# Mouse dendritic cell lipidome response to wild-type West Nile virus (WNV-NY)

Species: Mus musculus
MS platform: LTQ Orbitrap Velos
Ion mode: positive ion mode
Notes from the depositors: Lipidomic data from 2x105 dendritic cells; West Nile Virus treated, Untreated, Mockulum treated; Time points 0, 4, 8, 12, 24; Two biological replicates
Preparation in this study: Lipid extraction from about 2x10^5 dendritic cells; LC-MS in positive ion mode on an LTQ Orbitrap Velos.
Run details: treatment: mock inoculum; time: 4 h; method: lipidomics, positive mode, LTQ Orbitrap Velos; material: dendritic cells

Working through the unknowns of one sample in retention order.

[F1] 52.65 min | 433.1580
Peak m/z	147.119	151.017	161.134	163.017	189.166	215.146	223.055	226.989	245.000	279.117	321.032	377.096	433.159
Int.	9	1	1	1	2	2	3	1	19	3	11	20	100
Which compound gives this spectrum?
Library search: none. Ranked ion formulas (unconfirmed): C19H31O7P2+ (score 0.26, explains 100%). Mass differences fit C4H8 to 377.096. Fragments with one fitting formula: 161.134 C12H17+, 147.119 C11H15+.

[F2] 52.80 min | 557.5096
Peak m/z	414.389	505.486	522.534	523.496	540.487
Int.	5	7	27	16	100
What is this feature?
The ion is C36H65N2O2+. A better scan would help confirm this.

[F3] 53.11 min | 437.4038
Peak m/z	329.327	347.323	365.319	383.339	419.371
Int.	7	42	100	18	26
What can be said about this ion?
Tentative composition C28H53O3+. A better scan would help confirm this. Much of the strong signal is not assigned to this ion.

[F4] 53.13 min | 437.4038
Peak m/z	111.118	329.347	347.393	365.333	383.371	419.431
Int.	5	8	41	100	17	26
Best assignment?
Tentative composition C28H53O3+. A better scan would help confirm this. Much of the strong signal is not assigned to this ion.

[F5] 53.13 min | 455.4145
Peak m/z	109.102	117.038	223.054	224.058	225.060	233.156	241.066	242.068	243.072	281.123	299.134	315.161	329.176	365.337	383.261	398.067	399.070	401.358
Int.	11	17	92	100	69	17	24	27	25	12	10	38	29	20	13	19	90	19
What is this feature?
Tentative composition C28H55O4+. This ion alone may not settle the call.

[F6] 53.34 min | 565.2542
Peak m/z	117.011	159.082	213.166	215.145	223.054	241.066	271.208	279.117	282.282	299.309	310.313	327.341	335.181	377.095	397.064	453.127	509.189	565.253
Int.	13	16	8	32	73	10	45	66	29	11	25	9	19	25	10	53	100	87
ann	-	C11H11O+	C16H21+	C15H19O+	C11H12O3P+	C11H14O4P+	C19H27O+	C15H20O3P+	-	-	-	-	-	C15H23O7P2+ (C14H20 lost)	C17H19O7P2+ (C12H24 lost)	C21H27O7P2+ (C8H16 lost)	C25H35O7P2+ (C4H8 lost)	C29H43O7P2+ (precursor)
Annotation?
Tentative composition C29H43O7P2+. Confidence 0.58.

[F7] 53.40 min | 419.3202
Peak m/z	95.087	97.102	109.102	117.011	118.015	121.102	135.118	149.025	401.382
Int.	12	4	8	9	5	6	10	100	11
ann	C7H11+	C7H13+	C8H13+	-	-	C9H13+	C10H15+	C8H5O3+	-
Identity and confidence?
Ion C26H43O4+, likely [M+H]+ of C26H42O4; structure open. Confidence 0.79.

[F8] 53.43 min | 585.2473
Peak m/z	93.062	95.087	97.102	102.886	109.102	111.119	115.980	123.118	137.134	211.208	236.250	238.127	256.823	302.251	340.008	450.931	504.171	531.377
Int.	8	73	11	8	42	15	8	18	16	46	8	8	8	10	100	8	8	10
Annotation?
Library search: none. Formula: undetermined. Fragments with one fitting formula: 137.134 C10H17+, 123.118 C9H15+, 111.119 C8H15+, 109.102 C8H13+, 97.102 C7H13+, 95.087 C7H11+.

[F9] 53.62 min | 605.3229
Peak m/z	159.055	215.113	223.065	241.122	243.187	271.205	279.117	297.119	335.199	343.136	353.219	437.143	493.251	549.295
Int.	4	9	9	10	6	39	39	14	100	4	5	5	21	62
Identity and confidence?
The ion is C33H51O6P2+. A better scan would help confirm this.

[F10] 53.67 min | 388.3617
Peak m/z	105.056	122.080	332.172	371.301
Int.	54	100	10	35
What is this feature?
The ion is C26H46NO+. A better scan would help confirm this. Much of the strong signal is not assigned to this ion.

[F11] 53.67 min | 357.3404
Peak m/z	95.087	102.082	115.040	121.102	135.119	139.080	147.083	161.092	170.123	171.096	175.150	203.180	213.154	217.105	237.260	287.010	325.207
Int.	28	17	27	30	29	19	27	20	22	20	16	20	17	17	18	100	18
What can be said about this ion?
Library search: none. Formula: undetermined. Fragments with one fitting formula: 135.119 C10H15+, 121.102 C9H13+, 115.040 C5H7O3+, 95.087 C7H11+.

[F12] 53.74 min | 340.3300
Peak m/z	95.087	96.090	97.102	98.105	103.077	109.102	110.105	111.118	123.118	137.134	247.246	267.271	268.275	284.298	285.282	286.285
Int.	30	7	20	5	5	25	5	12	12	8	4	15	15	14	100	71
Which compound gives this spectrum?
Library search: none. Formula: undetermined. Fragments with one fitting formula: 137.134 C10H17+, 123.118 C9H15+, 111.118 C8H15+, 109.102 C8H13+, 97.102 C7H13+, 95.087 C7H11+.

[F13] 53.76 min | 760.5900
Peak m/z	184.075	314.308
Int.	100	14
ann	C5H15NO4P+	C19H40NO2+
What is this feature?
Ion C42H83NO8P+, likely [M+H]+ of C42H82NO8P; structure open. Confidence 0.90.

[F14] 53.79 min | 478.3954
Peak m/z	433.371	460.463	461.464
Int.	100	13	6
ann	C28H49O3+ (CH3NO lost)	-	-
What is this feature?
Tentative composition C29H52NO4+. Confidence 0.54.

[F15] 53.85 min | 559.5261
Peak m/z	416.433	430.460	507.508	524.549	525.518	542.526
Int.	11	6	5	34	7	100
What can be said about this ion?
Likely inorganic or metal-containing ion. Confidence 0.80.

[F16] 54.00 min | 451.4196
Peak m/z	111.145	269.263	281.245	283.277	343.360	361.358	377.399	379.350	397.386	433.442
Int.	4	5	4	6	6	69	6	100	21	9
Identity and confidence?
The ion is C29H55O3+. A better scan would help confirm this. Much of the strong signal is not assigned to this ion.

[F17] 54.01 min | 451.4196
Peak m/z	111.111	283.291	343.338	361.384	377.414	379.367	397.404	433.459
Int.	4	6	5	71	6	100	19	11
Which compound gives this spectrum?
The ion is C29H55O3+. A better scan would help confirm this. Much of the strong signal is not assigned to this ion.

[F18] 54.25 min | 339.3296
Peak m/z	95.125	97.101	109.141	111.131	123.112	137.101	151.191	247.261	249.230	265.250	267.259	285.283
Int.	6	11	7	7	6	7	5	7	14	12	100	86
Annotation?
Tentative composition C22H43O2+. Much of the strong signal is not assigned to this ion.

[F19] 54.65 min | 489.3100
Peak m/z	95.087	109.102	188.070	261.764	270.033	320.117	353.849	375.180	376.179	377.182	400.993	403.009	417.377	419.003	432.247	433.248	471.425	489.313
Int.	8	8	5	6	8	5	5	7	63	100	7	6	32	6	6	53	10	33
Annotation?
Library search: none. Ranked ion formulas (unconfirmed): C25H45O9+ (score 0.24, explains 47%). Mass differences fit C4H8 to 433.248. Fragments with one fitting formula: 109.102 C8H13+, 95.087 C7H11+.

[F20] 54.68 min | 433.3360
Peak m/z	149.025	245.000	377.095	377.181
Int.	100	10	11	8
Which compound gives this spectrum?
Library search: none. Ranked ion formulas (unconfirmed): C27H45O4+ (score 0.14, explains 34%).

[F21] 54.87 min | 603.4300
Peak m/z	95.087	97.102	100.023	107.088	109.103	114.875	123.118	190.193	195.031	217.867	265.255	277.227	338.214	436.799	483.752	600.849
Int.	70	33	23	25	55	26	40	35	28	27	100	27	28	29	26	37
ann	C7H11+	C7H13+	-	C8H11+	C8H13+	-	C9H15+	-	C9H7O5+	-	C18H33O+	-	C19H30O5+•	-	-	-
Annotation?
Tentative composition C36H59O7+. Confidence 0.70.
Chance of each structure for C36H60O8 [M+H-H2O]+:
- 0.24 Fasciculic acid A, CC(CCC(O)C(C)(C)O)C1CCC2(C)C3=C(CCC12C)C1(C)CC(OC(=O)CC(C)(O)CC(=O)O)C(O)C(C)(C)C1CC3
- 0.76 none of these

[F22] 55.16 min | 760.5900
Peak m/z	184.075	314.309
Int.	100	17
ann	C5H15NO4P+	C19H40NO2+
What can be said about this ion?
Ion C42H83NO8P+, likely [M+H]+ of C42H82NO8P; structure open. Confidence 0.90.

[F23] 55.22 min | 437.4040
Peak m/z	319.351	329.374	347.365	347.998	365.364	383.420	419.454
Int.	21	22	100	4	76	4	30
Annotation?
Tentative composition C28H53O3+. A better scan would help confirm this. Much of the strong signal is not assigned to this ion.

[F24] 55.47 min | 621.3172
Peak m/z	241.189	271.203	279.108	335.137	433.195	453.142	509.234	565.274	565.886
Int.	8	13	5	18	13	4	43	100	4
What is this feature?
The ion is C33H51O7P2+. A better scan would help confirm this. Much of the strong signal is not assigned to this ion.

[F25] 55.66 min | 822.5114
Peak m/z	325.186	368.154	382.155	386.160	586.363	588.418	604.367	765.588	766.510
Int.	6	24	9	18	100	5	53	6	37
ann	-	-	C22H21N3NaO2+	-	C37H48NO5+	C35H55N3NaO3+	-	-	C47H69NNaO6+ (CN2O lost)
What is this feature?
Ion C48H69N3NaO7+, likely [M+Na]+ of C48H69N3O7; structure open. A better scan would help confirm this. Confidence 0.83.
Chance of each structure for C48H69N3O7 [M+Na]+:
- 0.05 CC(C)(C)c1cc(Cn2c(=O)n(Cc3cc(C(C)(C)C)c(O)c(C(C)(C)C)c3)c(=O)n(Cc3cc(C(C)(C)C)c(O)c(C(C)(C)CO)c3)c2=O)cc(C(C)(C)C)c1O (in silico)
- 0.03 CC(C)(C)c1cc(Cn2c(=O)n(Cc3cc(C(C)(C)C)c(O)c(C(C)(C)C)c3)c(=O)n(C(O)c3cc(C(C)(C)C)c(O)c(C(C)(C)C)c3)c2=O)cc(C(C)(C)C)c1O (in silico)
- 0.03 CC(C)(C)c1cc(Cn2c(=O)n(Cc3cc(C(C)(C)C)c(O)c(C(C)(C)C)c3)c(=O)n(Cc3cc(C(C)(C)C)c(O)c(C(C)(C)C)c3O)c2=O)cc(C(C)(C)C)c1O (in silico)
- 0.89 none of these
